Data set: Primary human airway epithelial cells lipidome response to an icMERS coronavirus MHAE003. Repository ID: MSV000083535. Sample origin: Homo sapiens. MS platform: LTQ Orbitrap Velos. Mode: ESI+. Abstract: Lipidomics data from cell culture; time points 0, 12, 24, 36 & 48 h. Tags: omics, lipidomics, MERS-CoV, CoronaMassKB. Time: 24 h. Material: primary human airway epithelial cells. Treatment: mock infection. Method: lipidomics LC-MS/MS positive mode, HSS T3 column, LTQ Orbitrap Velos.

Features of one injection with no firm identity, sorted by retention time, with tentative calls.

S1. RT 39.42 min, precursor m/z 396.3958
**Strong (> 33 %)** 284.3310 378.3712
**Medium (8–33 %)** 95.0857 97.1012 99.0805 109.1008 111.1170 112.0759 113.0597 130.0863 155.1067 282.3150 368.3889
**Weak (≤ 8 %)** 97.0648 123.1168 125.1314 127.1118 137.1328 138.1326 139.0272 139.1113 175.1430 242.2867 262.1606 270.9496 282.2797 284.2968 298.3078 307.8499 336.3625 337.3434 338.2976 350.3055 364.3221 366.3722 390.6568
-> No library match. No confident formula. Fragments with one fitting formula: 123.1168 C9H15+, 111.1170 C8H15+, 109.1008 C8H13+, 97.1012 C7H13+, 95.0857 C7H11+.

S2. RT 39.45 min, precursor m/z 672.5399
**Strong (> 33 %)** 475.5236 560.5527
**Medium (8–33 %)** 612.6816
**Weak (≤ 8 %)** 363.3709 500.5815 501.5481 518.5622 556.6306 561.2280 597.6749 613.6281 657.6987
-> Likely inorganic or metal-containing ion. Estimated probability 0.80.

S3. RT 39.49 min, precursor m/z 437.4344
**Strong (> 33 %)** 95.0855 [C7H11+] 97.1011 [C7H13+] 109.1011 [C8H13+] 110.1043 111.1167 [C8H15+] 123.1167 [C9H15+] 137.1322 [C10H17+] 151.1478 [C11H19+] 155.1176
**Medium (8–33 %)** 96.0887 98.1045 99.0917 112.1202 124.1201 125.1324 [C9H17+] 126.1355 127.1109 [C8H15O+] 138.1356 149.1324 [C11H17+] 152.1513 156.1213 165.1634 [C12H21+] 166.1673 179.1785 [C13H23+] 192.1830 420.3873
**Weak (≤ 8 %)** 135.1181 139.1482 [C10H19+] 140.1434 150.1358 180.1816 186.2207 191.1795 [C14H23+] 193.1936 261.2311 312.3280
-> Ion formula probably C29H57O2+. Estimated probability 0.77.

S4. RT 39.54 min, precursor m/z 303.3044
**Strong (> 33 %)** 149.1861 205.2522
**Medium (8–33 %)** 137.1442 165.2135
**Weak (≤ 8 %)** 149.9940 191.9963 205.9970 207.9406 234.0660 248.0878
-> Ion formula probably C22H39+. Another ion of the same compound would help confirm this. Much of the strong signal is not assigned to this ion.

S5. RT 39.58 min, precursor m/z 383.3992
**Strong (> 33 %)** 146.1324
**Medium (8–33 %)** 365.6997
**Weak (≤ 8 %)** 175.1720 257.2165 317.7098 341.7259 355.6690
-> Ion formula C24H51N2O+; adduct and structure open. This scan alone may not settle the call. Much of the strong signal is not assigned to this ion.

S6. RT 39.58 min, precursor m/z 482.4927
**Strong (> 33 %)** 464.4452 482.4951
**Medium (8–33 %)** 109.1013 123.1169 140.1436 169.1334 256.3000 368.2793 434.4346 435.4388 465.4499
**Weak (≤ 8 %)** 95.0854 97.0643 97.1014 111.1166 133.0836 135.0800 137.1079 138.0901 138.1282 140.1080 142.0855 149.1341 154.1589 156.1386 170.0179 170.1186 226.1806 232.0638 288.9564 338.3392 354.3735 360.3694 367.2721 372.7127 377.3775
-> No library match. No confident formula. Fragments with one fitting formula: 170.1186 C9H16NO2+, 156.1386 C9H18NO+, 154.1589 C10H20N+, 140.1436 C9H18N+, 140.1080 C8H14NO+, 138.1282 C9H16N+, 137.1079 C8H13N2+, 123.1169 C9H15+, 111.1166 C8H15+, 109.1013 C8H13+, 97.1014 C7H13+, 95.0854 C7H11+.

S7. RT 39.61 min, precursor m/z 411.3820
**Strong (> 33 %)** 109.1012 [C8H13+]
**Medium (8–33 %)** 95.0855 [C7H11+] 123.1166 [C9H15+] 217.0183 282.3145
**Weak (≤ 8 %)** 97.1011 [C7H13+] 99.0804 111.1168 113.0958 121.1008 126.0911 127.1114 137.1330 139.1101 140.1423 169.1323 215.1053 270.3161 272.2591 283.3189 327.0772 349.3468 [C24H45O+ loss of C2H6O2] 350.3499 354.3721 355.2616 368.3847 380.3900 382.4026 383.4056 392.3865 393.3870
-> Ion formula probably C26H51O3+. Estimated probability 0.88.

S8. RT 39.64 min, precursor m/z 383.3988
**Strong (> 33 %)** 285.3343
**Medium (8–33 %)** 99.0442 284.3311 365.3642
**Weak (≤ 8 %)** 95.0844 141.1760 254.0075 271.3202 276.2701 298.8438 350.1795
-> Ion formula C24H51N2O+; adduct and structure open. This scan alone may not settle the call.

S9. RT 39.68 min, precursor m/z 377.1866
**Strong (> 33 %)** 265.0624 [C13H14O4P+ loss of C8H16] 321.1251 [C17H22O4P+ loss of C4H8]
**Medium (8–33 %)** 293.1857 302.1866 377.1871 [precursor]
**Weak (≤ 8 %)** 209.1290 292.2021 303.1895
-> Ion formula probably C21H30O4P+. Estimated probability 0.65.
Chance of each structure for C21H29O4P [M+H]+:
  bis(4-tert-butylphenyl) methyl phosphate, COP(=O)(Oc1ccc(C(C)(C)C)cc1)Oc1ccc(C(C)(C)C)cc1, p=0.12
  bis(2-tert-butylphenyl) methyl phosphate, COP(=O)(Oc1ccccc1C(C)(C)C)Oc1ccccc1C(C)(C)C, p=0.04
  other, p=0.84

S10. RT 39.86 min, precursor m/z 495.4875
**Strong (> 33 %)** 208.1696 [C13H22NO+] 226.1800 [C13H24NO2+] 478.4616 [C31H60NO2+ loss of NH3]
**Medium (8–33 %)** 95.0855 [C7H11+] 109.1011 [C8H13+] 123.1168 [C9H15+] 124.1121 [C8H14N+] 140.1433 [C9H18N+] 157.8970 180.1745 [C12H22N+] 270.3160 [C18H40N+] 383.1408 439.2033 439.2952
**Weak (≤ 8 %)** 97.1009 [C7H13+] 107.0863 [C8H11+] 130.0860 [C6H12NO2+] 135.0788 137.1331 [C10H17+] 138.1271 [C9H16N+] 140.1063 [C8H14NO+] 145.0545 151.1469 154.1217 [C9H16NO+] 162.1375 165.1283 201.1620 205.1658 218.8139 227.1098 268.3018 342.3444 380.0745 448.4161 482.5890
-> Ion formula probably C31H63N2O2+. Estimated probability 0.59.

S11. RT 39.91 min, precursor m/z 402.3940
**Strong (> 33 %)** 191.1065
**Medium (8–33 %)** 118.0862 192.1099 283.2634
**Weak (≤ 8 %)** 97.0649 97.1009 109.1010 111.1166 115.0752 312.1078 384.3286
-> Ion formula probably C24H52NO3+. This scan alone may not settle the call.

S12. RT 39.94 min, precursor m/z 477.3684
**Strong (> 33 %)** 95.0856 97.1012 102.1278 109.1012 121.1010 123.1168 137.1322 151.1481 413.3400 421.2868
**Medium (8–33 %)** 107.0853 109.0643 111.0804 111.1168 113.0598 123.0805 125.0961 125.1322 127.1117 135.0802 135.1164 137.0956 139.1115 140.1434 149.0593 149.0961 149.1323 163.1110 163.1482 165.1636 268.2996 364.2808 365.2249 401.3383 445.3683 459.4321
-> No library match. No confident formula. Fragments with one fitting formula: 165.1636 C12H21+, 163.1482 C12H19+, 151.1481 C11H19+, 149.1323 C11H17+, 140.1434 C9H18N+, 137.1322 C10H17+, 135.1164 C10H15+, 125.1322 C9H17+, 123.1168 C9H15+, 121.1010 C9H13+, 111.1168 C8H15+, 109.1012 C8H13+, 107.0853 C8H11+, 102.1278 C6H16N+, 97.1012 C7H13+, 95.0856 C7H11+.

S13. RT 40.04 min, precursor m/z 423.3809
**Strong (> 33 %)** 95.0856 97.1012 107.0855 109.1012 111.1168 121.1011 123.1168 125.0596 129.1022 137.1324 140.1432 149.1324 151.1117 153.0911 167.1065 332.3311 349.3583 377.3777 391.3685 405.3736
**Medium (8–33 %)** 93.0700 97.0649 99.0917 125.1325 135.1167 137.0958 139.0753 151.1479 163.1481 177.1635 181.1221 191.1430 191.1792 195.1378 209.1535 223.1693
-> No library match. No confident formula. Mass differences fit CH2O2 to 377.3777. Fragments with one fitting formula: 163.1481 C12H19+, 151.1479 C11H19+, 149.1324 C11H17+, 140.1432 C9H18N+, 137.1324 C10H17+, 135.1167 C10H15+, 125.1325 C9H17+, 123.1168 C9H15+, 121.1011 C9H13+, 111.1168 C8H15+, 109.1012 C8H13+, 107.0855 C8H11+, 99.0917 C5H11N2+, 97.1012 C7H13+, 95.0856 C7H11+, 93.0700 C7H9+.

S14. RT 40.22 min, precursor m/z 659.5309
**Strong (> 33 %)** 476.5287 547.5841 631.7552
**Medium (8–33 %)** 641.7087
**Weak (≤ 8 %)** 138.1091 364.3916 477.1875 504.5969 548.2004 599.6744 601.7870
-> Likely inorganic or metal-containing ion. This scan alone may not settle the call. Estimated probability 0.73.

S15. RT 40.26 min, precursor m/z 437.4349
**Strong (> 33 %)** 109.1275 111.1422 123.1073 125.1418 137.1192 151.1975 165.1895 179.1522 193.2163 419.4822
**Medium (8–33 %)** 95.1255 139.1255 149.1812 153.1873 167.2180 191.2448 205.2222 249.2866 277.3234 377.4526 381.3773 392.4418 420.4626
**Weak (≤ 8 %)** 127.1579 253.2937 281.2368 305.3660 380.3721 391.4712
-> Ion formula C29H57O2+; adduct and structure open. This scan alone may not settle the call. Much of the strong signal is not assigned to this ion.
